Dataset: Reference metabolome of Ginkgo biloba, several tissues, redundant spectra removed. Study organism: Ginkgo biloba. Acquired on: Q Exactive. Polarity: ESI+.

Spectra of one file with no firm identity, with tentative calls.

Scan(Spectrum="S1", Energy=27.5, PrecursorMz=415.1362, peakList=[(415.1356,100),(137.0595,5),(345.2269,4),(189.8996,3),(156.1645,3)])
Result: Tentative composition C20H24NaO8+.

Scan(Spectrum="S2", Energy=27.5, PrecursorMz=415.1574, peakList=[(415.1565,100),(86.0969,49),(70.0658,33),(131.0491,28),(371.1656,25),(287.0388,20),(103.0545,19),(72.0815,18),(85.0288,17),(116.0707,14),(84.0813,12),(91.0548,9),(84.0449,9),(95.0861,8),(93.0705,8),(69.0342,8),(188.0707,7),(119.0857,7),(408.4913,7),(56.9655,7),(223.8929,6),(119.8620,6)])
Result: Small ions: 119.0857 C9H11+, 116.0707 C5H10NO2+, 103.0545 C8H7+, 95.0861 C7H11+, 91.0548 C7H7+, 86.0969 C5H12N+, 85.0288 C4H5O2+, 84.0813 C5H10N+, 84.0449 C4H6NO+. Often a marker: 91.0548 (benzyl or tropylium), 86.0969 (leucine or isoleucine immonium), 84.0813 (lysine or pipecolate immonium); isomers are possible.

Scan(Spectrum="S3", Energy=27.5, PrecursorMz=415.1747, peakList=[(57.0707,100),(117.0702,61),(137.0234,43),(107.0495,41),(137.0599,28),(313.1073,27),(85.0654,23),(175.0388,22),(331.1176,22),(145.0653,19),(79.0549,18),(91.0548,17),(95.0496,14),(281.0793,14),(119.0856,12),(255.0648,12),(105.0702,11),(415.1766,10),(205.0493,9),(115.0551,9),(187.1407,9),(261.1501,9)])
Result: Small ions: 137.0599 C8H9O2+, 119.0856 C9H11+, 117.0702 C9H9+, 107.0495 C7H7O+, 105.0702 C8H9+, 95.0496 C6H7O+, 91.0548 C7H7+, 85.0654 C5H9O+. Often a marker: 91.0548 (benzyl or tropylium); isomers are possible.
